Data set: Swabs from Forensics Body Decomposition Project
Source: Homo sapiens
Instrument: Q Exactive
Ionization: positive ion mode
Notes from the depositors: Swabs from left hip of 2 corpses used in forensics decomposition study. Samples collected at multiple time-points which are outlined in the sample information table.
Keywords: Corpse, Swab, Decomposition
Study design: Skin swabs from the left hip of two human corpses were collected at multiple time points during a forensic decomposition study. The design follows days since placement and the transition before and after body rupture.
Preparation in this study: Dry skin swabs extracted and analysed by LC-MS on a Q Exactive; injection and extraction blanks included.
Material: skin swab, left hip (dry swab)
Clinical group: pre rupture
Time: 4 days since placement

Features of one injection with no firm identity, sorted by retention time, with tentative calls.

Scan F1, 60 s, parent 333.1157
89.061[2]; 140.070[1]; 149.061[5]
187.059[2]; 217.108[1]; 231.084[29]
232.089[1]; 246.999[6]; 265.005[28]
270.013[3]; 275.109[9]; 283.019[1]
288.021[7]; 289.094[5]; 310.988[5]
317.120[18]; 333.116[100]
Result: Best ion formula, uncertain: C12H22NaO9+. This scan alone may not settle the call.

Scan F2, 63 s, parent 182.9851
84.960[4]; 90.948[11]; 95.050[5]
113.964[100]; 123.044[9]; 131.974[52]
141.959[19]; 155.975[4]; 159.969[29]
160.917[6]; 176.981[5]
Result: Reads as inorganic or metal-containing ion.

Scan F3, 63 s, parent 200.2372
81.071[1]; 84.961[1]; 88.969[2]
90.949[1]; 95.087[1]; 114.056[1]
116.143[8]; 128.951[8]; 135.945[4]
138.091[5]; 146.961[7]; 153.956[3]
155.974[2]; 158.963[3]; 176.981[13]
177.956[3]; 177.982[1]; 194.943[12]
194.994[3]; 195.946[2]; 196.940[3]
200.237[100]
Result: Reads as inorganic or metal-containing ion.

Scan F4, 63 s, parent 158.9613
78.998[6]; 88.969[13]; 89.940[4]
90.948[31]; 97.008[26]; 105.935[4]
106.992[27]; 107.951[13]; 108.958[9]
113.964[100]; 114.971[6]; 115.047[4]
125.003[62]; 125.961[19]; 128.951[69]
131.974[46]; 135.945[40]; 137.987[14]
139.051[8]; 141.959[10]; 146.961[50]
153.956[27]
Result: Reads as inorganic or metal-containing ion.

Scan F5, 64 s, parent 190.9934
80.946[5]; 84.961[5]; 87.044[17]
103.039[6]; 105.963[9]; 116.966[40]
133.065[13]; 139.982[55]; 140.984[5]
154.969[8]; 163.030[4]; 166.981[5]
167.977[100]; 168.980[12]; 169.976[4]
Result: Reads as inorganic or metal-containing ion.

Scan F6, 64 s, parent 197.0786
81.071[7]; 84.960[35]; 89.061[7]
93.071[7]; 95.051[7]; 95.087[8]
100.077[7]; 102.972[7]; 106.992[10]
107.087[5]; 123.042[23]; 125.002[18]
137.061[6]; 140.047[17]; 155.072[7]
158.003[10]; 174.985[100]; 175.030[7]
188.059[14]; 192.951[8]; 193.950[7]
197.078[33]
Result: Best ion formula, uncertain: C8H14NaO4+. Much of the strong signal is not assigned to this ion.

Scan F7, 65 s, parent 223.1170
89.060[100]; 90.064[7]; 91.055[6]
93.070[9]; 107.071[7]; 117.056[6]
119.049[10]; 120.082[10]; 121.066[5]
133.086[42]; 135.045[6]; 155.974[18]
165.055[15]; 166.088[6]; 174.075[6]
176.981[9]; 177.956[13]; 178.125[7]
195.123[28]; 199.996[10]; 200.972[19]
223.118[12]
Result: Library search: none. Formula candidates: C9H19O6+ 0.74. If right, neutral C9H18O6, [M+H]+. Under C9H19O6+: fragments: 195.123 C8H19O5+, 135.045 C8H7O2+, 121.066 C8H9O+, 119.049 C8H7O+, 117.056 C5H9O3+, 107.071 C4H11O3+, 93.070 C7H9+, 91.055 C7H7+, 89.060 C4H9O2+. Precursor loses CO to 195.123.

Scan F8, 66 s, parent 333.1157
149.062[3]; 187.060[3] C8H11O5+; 231.084[26] C8H16NaO6+
232.089[2]; 275.109[6] C10H20NaO7+ (C2H2O2 lost); 289.089[5] C10H18NaO8+ (C2H4O lost)
317.120[21]; 333.115[100] C12H22NaO9+ (precursor)
Result: Likely formula C12H22O9 ([M+Na]+, ion C12H22NaO9+).
